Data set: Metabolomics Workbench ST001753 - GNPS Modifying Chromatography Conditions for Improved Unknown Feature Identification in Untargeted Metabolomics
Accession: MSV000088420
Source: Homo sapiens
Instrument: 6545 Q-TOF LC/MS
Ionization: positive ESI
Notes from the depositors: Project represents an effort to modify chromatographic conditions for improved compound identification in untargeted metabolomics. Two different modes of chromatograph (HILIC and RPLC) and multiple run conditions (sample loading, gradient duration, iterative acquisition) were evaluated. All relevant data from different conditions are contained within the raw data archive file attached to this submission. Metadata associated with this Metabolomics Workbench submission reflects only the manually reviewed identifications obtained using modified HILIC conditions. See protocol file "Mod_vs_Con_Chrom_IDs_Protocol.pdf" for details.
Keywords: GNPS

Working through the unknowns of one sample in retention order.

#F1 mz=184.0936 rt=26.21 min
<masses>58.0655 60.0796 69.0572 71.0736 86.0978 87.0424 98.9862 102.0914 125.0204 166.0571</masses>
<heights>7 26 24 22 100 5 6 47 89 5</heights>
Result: Losses from the precursor: C3H9N to 125.0204. Best ion formula, uncertain: C7H15NNaO3+. This spectrum alone may not be enough to confirm it.
Structure candidates for C7H16NO3 [M+Na]+, most likely first: Carnitine, C[N+](C)(C)CC(O)CC(=O)O 0.52 | not listed 0.48

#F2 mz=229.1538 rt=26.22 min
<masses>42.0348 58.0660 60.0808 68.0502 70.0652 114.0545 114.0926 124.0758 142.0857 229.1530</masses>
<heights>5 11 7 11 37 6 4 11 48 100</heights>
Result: Tentatively Tmap, CC(C(=O)N1CCCC1C(=O)[O-])[N+](C)(C)C or a related isomer (C11H21N2O3, [M]+). Likely class: Carboxylic acids and derivatives.
Structure candidates for C11H20N2O3 [M]+, most likely first: Tmap, CC(C(=O)N1CCCC1C(=O)[O-])[N+](C)(C)C 0.40 | not listed 0.60

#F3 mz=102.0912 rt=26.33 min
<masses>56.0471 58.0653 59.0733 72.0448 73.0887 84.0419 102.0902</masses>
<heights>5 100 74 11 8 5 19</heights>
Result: Likely Glycine betaine aldehyde, C[N+](C)(C)CC=O or a close isomer (C5H12NO, [M]+).
Structure candidates for C5H12NO [M]+, most likely first: Glycine betaine aldehyde, C[N+](C)(C)CC=O 0.47 | not listed 0.53

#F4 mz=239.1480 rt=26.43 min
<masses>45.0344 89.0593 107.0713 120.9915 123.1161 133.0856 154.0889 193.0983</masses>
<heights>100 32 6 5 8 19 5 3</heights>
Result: Tentatively pentaethylene glycol, OCCOCCOCCOCCOCCO (C10H22O6, [M+H]+).
Structure candidates for C10H22O6 [M+H]+, most likely first: pentaethylene glycol, OCCOCCOCCOCCOCCO 0.65 | not listed 0.35

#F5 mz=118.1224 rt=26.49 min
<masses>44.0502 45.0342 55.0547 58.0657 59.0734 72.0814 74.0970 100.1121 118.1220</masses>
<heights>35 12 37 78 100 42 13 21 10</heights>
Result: Losses from the precursor: H2O to 100.1121, C2H6O to 72.0814. Likely N,N-Diethylethanolamine, CCN(CC)CCO (C6H15NO, [M+H]+).
Structure candidates for C6H15NO [M+H]+, most likely first: N,N-Diethylethanolamine, CCN(CC)CCO 0.80 | not listed 0.20

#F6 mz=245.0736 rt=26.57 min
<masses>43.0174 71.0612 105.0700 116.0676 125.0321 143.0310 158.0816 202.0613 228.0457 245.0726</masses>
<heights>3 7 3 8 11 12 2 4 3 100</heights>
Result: Tentatively Antibiotic SF 1933, NC(=O)NC(C=O)C(O)C(O)C(O)CO (C7H14N2O6, [M+Na]+).
Structure candidates for C7H14N2O6 [M+Na]+, most likely first: Antibiotic SF 1933, NC(=O)NC(C=O)C(O)C(O)C(O)CO 0.56 | not listed 0.44

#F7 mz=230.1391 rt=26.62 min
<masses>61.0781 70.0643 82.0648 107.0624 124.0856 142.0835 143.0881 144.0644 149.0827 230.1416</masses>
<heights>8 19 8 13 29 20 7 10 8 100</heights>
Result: Best ion formula, uncertain: C12H16N5+. A better scan would help confirm this.

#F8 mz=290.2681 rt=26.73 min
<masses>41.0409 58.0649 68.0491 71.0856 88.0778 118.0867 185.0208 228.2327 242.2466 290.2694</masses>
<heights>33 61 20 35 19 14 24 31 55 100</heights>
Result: Likely formula C16H35NO3 ([M+H]+, ion C16H36NO3+).
Structure candidates, most likely first: 16-hydroxypalmitic acid, O=C(O)CCCCCCCCCCCCCCCO as [M+NH4]+ 0.10 | hydroxyhexadecanoate, CCCCCCCCCCCCCCC(O)C(=O)O as [M+NH4]+ 0.07 | N,N-bis(2-hydroxyethyl)dodecan-1-amine oxide, CCCCCCCCCCCC[N+]([O-])(CCO)CCO as [M+H]+ 0.04 | not listed 0.79

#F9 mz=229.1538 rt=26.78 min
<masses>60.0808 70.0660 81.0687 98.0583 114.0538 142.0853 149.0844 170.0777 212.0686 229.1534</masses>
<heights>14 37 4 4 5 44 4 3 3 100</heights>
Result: Peaks explained: 142.0853 C7H12NO2+, 70.0660 C4H8N+, 60.0808 C3H10N+. Tentatively Tmap, CC(C(=O)N1CCCC1C(=O)[O-])[N+](C)(C)C or a related isomer (C11H21N2O3, [M]+).
Structure candidates for C11H20N2O3 [M]+, most likely first: Tmap, CC(C(=O)N1CCCC1C(=O)[O-])[N+](C)(C)C 0.40 | not listed 0.60

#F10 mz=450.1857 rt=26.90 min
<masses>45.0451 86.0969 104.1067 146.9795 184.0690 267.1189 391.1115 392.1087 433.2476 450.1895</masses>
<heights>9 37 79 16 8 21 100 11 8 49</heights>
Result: Losses from the precursor: C3H9N to 391.1115. Assigned ions: 391.1115 C14H25NaO9P+, 104.1067 C5H14NO+, 86.0969 C5H12N+. Likely the lipid LPC 9:1;O2 (C17H34NO9P, [M+Na]+).

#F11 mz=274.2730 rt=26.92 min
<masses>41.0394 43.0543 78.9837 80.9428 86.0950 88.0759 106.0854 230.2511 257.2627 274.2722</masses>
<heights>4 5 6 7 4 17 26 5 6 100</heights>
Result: Main product ions: 106.0854 C4H12NO2+, 88.0759 C4H10NO+, 43.0543 C3H7+, 41.0394 C3H5+. Tentatively Lauryldiethanolamine, CCCCCCCCCCCCN(CCO)CCO or a related isomer (C16H35NO2, [M+H]+).
Structure candidates, most likely first: Lauryldiethanolamine, CCCCCCCCCCCCN(CCO)CCO as [M+H]+ 0.58 | Palmitic acid, CCCCCCCCCCCCCCCC(=O)O as [M+NH4]+ 0.06 | not listed 0.36

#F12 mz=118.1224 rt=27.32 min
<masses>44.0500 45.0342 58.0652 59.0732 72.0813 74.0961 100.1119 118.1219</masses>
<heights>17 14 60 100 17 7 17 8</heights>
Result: Losses from the precursor: H2O to 100.1119, C2H6O to 72.0813. Likely N,N-Diethylethanolamine, CCN(CC)CCO (C6H15NO, [M+H]+).
Structure candidates for C6H15NO [M+H]+, most likely first: N,N-Diethylethanolamine, CCN(CC)CCO 0.80 | not listed 0.20

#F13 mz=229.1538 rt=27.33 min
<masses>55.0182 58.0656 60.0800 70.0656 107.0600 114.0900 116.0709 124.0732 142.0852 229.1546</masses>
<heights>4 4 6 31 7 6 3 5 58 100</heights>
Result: Tentatively Tmap, CC(C(=O)N1CCCC1C(=O)[O-])[N+](C)(C)C or a related isomer (C11H21N2O3, [M]+).
Structure candidates for C11H20N2O3 [M]+, most likely first: Tmap, CC(C(=O)N1CCCC1C(=O)[O-])[N+](C)(C)C 0.39 | not listed 0.61

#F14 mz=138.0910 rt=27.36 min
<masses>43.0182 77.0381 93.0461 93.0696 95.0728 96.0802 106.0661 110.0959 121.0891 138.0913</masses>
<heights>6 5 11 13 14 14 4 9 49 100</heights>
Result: Losses from the precursor: CO to 110.0959, C2H2O to 96.0802, CH3NO to 93.0696. Likely formula C8H11NO ([M+H]+, ion C8H12NO+).
Structure candidates, most likely first: 2,4,6-Trimethylpyridine 1-oxide, Cc1cc(C)[n+]([O-])c(C)c1 as [M+H]+ 0.25 | 1-hydroxy-2,4,5-trimethylpyridin-1-ium, Cc1cc(C)[n+](O)cc1C as [M]+ 0.13 | 1-hydroxy-2,3,6-trimethylpyridin-1-ium, Cc1ccc(C)[n+](O)c1C as [M]+ 0.09 | 1-hydroxy-2,3,4-trimethylpyridin-1-ium, Cc1cc[n+](O)c(C)c1C as [M]+ 0.07 | 2,3,5-trimethyl-1-oxidopyridin-1-ium, Cc1cc(C)c(C)[n+]([O-])c1 as [M+H]+ 0.04 | not listed 0.42

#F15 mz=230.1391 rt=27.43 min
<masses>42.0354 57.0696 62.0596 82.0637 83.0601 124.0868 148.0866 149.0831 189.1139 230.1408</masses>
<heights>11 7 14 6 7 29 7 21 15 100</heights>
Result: Fragment formulas: 149.0831 C7H9N4+, 124.0868 C6H10N3+. Best ion formula, uncertain: C12H16N5+.

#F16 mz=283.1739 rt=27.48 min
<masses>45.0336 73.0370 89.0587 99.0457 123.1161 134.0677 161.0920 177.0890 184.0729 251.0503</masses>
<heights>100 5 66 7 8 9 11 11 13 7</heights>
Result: Best ion formula, uncertain: C12H27O7+. This spectrum alone may not be enough to confirm it.
Structure candidates for C12H26O7 [M+H]+, most likely first: Hexaethylene glycol, OCCOCCOCCOCCOCCOCCO 0.39 | not listed 0.61

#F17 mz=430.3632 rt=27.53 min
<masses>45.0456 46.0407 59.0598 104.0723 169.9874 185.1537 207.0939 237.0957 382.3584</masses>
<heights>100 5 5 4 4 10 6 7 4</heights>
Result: Candidate ion formulas, none certain: C23H48N3O4+ (49% of fragment height).

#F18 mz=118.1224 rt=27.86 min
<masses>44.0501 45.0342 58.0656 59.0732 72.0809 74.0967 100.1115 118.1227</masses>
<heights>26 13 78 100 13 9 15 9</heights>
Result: Losses from the precursor: H2O to 100.1115, C2H6O to 72.0809. Assigned ions: 58.0656 C3H8N+, 44.0501 C2H6N+. Likely N,N-Diethylethanolamine, CCN(CC)CCO (C6H15NO, [M+H]+).
Structure candidates for C6H15NO [M+H]+, most likely first: N,N-Diethylethanolamine, CCN(CC)CCO 0.80 | not listed 0.20

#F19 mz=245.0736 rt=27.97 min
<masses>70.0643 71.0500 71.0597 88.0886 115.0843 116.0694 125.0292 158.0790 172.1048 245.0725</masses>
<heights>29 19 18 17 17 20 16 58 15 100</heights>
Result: By mass alone: 116.0694 C5H10NO2+, 71.0597 C3H7N2+. Candidate ion formulas, none certain: C7H14N2NaO6+ (61% of fragment height).

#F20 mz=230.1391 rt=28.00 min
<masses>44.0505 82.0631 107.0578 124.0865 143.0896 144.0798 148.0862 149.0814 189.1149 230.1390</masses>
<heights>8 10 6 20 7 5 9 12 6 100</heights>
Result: Best ion formula, uncertain: C12H16N5+. This spectrum alone may not be enough to confirm it.

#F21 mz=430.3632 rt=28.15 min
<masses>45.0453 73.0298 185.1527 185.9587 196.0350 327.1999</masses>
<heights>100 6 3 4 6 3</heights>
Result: Candidate ion formulas, none certain: C23H48N3O4+ (59% of fragment height).

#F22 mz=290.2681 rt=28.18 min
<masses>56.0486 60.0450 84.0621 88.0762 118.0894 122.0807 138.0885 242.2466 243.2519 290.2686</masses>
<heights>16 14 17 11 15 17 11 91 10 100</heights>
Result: Likely formula C16H35NO3 ([M+H]+, ion C16H36NO3+). Likely class: Organonitrogen compounds.
Structure candidates for C16H35NO3 [M+H]+, most likely first: N,N-bis(2-hydroxyethyl)dodecan-1-amine oxide, CCCCCCCCCCCC[N+]([O-])(CCO)CCO 0.49 | not listed 0.51

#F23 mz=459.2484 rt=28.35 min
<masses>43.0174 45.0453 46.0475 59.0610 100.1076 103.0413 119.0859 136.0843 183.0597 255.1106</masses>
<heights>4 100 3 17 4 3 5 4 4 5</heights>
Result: By mass alone: 59.0610 C2H7N2+. Candidate ion formulas, none certain: C25H35N2O6+ (81% of fragment height).

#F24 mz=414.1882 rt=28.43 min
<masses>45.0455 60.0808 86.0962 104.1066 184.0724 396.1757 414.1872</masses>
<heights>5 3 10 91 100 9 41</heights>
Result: Fragments: 396.1757 C16H31NO8P+, 184.0724 C5H15NO4P+, 104.1066 C5H14NO+, 86.0962 C5H12N+. A weak lead: LPC 8:1;O2, C16H32NO9P, [M+H]+.

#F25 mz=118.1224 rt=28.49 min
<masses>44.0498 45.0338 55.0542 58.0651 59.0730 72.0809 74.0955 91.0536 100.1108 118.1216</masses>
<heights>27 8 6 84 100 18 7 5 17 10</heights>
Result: Losses from the precursor: H2O to 100.1108, C2H6O to 72.0809. Fragments: 100.1108 C6H14N+, 72.0809 C4H10N+, 58.0651 C3H8N+, 44.0498 C2H6N+. Likely N,N-Diethylethanolamine, CCN(CC)CCO (C6H15NO, [M+H]+).
Structure candidates for C6H15NO [M+H]+, most likely first: N,N-Diethylethanolamine, CCN(CC)CCO 0.80 | not listed 0.20

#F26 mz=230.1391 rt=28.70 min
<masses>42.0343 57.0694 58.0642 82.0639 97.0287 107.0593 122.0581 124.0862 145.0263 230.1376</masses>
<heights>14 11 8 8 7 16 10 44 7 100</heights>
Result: By mass alone: 58.0642 C3H8N+, 57.0694 C4H9+, 42.0343 C2H4N+.

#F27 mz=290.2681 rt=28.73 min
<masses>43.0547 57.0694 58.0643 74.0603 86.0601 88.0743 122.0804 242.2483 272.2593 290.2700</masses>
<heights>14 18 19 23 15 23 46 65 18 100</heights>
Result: Losses from the precursor: H2O to 272.2593. Main product ions: 272.2593 C16H34NO2+, 242.2483 C15H32NO+, 122.0804 C4H12NO3+, 74.0603 C3H8NO+, 58.0643 C3H8N+, 57.0694 C4H9+. Likely formula C16H35NO3 ([M+H]+, ion C16H36NO3+).
Structure candidates for C16H35NO3 [M+H]+, most likely first: N,N-bis(2-hydroxyethyl)dodecan-1-amine oxide, CCCCCCCCCCCC[N+]([O-])(CCO)CCO 0.49 | not listed 0.51

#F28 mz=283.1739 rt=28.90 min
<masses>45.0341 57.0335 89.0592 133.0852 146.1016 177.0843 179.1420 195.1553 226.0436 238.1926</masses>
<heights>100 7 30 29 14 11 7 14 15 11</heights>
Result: By mass alone: 89.0592 C4H9O2+, 57.0335 C3H5O+, 45.0341 C2H5O+. Possible markers: 89.0592 (polyethylene glycol unit). Candidate ion formulas, none certain: C12H27O7+ (38% of fragment height).

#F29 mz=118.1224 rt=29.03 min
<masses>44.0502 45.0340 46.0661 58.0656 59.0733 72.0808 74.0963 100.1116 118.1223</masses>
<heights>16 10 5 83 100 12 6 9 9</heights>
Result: Losses from the precursor: C2H6O to 72.0808. Peaks explained: 72.0808 C4H10N+, 58.0656 C3H8N+, 44.0502 C2H6N+. Likely N,N-Diethylethanolamine, CCN(CC)CCO (C6H15NO, [M+H]+).
Structure candidates for C6H15NO [M+H]+, most likely first: N,N-Diethylethanolamine, CCN(CC)CCO 0.80 | not listed 0.20

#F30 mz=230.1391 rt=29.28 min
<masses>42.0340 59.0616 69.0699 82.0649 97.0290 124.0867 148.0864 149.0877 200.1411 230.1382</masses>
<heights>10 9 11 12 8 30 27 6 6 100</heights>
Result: Best ion formula, uncertain: C12H16N5+. A better scan would help confirm this.

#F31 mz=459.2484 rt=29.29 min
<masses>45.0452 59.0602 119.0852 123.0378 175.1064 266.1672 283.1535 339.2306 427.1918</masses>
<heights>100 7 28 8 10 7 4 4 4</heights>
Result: By mass alone: 119.0852 C9H11+, 59.0602 C2H7N2+.

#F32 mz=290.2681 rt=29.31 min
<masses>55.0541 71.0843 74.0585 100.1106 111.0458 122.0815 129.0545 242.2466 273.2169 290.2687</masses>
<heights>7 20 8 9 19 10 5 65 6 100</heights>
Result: Likely formula C16H35NO3 ([M+H]+, ion C16H36NO3+).
Structure candidates for C16H32O3 [M+NH4]+, most likely first: hydroxyhexadecanoate, CCCCCCCCCCCCCCC(O)C(=O)O 0.10 | not listed 0.90

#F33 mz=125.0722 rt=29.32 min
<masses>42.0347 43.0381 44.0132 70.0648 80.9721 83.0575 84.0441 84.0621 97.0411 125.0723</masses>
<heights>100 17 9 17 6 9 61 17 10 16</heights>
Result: Assigned ions: 84.0441 C4H6NO+, 70.0648 C4H8N+, 42.0347 C2H4N+. Best ion formula, uncertain: C6H9N2O+.

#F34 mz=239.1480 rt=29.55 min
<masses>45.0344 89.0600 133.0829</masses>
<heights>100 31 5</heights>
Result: Tentatively pentaethylene glycol, OCCOCCOCCOCCOCCO (C10H22O6, [M+H]+).
Structure candidates for C10H22O6 [M+H]+, most likely first: pentaethylene glycol, OCCOCCOCCOCCOCCO 0.66 | not listed 0.34
